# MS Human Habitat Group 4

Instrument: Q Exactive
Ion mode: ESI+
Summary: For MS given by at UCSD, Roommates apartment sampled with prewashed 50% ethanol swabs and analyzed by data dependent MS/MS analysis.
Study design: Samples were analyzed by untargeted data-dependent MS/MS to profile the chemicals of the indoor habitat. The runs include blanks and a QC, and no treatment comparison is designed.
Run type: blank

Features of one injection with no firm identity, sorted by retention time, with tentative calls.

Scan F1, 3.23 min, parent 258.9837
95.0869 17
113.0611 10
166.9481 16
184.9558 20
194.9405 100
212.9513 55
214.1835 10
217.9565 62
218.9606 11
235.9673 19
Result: Reads as inorganic or metal-containing ion.

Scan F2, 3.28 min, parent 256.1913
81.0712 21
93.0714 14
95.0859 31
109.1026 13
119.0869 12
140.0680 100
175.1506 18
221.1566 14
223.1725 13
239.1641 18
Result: Small ions: 95.0859 C7H11+. No confident formula. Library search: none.

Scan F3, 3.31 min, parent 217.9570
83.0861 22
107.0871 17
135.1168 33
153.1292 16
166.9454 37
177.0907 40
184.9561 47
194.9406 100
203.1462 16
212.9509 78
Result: Reads as inorganic or metal-containing ion.

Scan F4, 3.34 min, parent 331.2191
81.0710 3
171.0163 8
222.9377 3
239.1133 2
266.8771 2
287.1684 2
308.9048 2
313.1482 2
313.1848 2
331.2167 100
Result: No confident formula. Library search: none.

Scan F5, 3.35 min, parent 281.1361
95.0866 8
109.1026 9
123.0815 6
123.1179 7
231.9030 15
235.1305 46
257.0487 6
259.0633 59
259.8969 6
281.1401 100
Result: Losses from the precursor: CH2O2 to 235.1305. Small ions: 123.1179 C9H15+, 123.0815 C8H11O+. No confident formula. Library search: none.

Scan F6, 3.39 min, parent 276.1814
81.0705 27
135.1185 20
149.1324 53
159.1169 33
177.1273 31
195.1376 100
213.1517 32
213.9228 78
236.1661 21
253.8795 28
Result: Small ions: 81.0705 C6H9+. No confident formula. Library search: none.

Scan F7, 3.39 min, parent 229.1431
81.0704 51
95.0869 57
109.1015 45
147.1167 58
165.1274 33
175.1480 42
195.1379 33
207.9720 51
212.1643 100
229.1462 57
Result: Losses from the precursor: CH2O2 + H2O to 165.1274. Small ions: 109.1015 C8H13+, 81.0704 C6H9+. No confident formula. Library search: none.

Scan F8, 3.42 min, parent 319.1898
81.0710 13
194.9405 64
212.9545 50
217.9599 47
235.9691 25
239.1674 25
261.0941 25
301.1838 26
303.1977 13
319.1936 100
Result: No confident formula. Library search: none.

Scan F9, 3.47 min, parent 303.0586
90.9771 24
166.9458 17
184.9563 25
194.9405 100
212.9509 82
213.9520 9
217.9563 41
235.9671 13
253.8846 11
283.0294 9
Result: Reads as inorganic or metal-containing ion.

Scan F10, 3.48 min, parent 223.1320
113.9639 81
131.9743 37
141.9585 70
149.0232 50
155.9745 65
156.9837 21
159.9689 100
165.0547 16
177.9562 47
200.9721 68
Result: No confident formula. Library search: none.

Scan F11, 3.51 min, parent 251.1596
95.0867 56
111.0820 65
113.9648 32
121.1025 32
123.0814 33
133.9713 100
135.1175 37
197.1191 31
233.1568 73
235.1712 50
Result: Small ions: 135.1175 C10H15+. No confident formula. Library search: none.

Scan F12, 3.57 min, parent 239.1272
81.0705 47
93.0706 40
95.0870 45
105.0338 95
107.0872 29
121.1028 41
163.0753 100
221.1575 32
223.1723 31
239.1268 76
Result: Best ion formula, uncertain: C13H19O4+.

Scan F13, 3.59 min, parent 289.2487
90.9780 18
95.0867 11
180.1758 9 C12H22N+ (C3H11NO3 lost)
226.1798 100 C13H24NO2+ (C2H9NO lost)
227.1833 17
228.2322 27 C14H30NO+ (CH3NO2 lost)
244.1944 9
245.1529 18
250.1780 17
267.0634 12
Result: Best ion formula, uncertain: C15H33N2O3+.

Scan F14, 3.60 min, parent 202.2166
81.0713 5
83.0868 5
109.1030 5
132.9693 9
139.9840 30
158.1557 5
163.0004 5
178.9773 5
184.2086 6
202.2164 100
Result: Best ion formula, uncertain: C12H28NO+.

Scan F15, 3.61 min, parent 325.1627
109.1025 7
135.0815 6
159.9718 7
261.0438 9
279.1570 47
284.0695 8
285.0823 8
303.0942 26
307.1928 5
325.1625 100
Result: Losses from the precursor: CH2O2 to 279.1570. Small ions: 135.0815 C9H11O+. No confident formula. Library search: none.

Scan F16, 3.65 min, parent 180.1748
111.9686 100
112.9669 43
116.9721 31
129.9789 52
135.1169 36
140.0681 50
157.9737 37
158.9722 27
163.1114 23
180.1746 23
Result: Best ion formula, uncertain: C12H22N+. May be an in-source fragment. Some main peaks are unassigned, so the spectrum may be mixed.

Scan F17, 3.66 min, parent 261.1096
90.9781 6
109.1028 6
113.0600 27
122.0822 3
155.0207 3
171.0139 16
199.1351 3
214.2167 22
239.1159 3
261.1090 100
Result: Best ion formula, uncertain: C13H18NaO4+.

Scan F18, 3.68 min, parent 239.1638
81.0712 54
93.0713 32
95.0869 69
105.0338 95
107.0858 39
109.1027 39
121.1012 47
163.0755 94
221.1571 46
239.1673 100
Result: Small ions: 121.1012 C9H13+, 107.0858 C8H11+. No confident formula. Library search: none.

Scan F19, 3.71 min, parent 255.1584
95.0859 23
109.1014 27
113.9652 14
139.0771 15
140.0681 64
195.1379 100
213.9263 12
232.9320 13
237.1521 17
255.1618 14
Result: Best ion formula, uncertain: C14H23O4+.

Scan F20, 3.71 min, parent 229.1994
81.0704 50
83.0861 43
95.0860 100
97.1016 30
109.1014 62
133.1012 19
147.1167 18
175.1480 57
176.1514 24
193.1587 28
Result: Ion formula C13H26NO2+; adduct and structure open. What was isolated is the M+1 isotope of that ion.

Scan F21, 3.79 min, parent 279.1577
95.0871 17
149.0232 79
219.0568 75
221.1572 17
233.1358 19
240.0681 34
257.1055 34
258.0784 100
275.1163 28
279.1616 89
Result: Best ion formula, uncertain: C14H24NaO4+. This ion alone may not settle the call.

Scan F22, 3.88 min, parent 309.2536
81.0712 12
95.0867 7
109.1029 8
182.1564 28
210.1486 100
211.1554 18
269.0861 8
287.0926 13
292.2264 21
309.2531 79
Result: Candidate ion formulas, none certain: C18H33N2O2+ (30% of fragment height). Assuming C18H33N2O2+: peaks explained: 292.2264 C18H30NO2+, 210.1486 C12H20NO2+, 95.0867 C7H11+. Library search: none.

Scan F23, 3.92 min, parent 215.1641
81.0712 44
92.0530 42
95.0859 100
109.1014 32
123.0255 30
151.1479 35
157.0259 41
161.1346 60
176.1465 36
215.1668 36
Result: Best ion formula, uncertain: C12H23O3+. This spectrum alone may not be enough to confirm it.

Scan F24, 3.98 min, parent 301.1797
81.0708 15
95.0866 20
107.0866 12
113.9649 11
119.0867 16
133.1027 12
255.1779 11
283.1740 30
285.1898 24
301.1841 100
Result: Small ions: 107.0866 C8H11+, 81.0708 C6H9+. No confident formula. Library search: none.

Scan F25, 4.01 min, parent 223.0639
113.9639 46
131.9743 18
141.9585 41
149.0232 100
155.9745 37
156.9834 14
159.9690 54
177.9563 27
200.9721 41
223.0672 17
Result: Reads as inorganic or metal-containing ion.

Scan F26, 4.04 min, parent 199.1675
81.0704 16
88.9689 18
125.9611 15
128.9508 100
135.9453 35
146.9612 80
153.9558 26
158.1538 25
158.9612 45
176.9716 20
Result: Best ion formula, uncertain: C12H23O2+. Some main peaks are unassigned, so the spectrum may be mixed.

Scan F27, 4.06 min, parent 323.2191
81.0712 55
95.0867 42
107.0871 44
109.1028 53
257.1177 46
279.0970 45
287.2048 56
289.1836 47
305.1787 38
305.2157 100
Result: No confident formula. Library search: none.

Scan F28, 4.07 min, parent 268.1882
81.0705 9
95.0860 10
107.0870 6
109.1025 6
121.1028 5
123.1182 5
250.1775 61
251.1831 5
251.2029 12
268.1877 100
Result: Losses from the precursor: H2O to 250.1775. No confident formula. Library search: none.

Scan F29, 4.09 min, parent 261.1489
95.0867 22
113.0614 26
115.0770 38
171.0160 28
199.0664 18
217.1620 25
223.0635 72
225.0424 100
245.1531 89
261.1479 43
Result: No confident formula. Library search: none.

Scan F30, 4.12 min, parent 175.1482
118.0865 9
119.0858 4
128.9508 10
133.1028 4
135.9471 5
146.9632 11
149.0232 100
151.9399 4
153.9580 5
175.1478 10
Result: Ion formula C13H19+; adduct and structure open. May be an in-source fragment. Some main peaks are unassigned, so the spectrum may be mixed.

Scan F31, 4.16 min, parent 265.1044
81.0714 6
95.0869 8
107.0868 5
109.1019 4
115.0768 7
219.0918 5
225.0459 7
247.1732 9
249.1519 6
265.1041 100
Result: Small ions: 109.1019 C8H13+. No confident formula. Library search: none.

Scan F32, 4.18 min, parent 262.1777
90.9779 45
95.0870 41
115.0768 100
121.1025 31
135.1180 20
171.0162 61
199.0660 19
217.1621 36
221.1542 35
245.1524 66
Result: Losses from the precursor: NH3 to 245.1524. No confident formula. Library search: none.

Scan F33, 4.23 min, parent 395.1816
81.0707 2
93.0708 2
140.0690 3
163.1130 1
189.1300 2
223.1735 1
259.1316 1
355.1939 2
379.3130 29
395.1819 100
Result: Small ions: 93.0708 C7H9+, 81.0707 C6H9+. No confident formula. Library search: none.

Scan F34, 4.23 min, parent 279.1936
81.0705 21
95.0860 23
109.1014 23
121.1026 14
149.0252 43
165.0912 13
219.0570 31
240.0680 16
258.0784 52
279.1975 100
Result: Best ion formula, uncertain: C17H27O3+. A better scan would help confirm this.
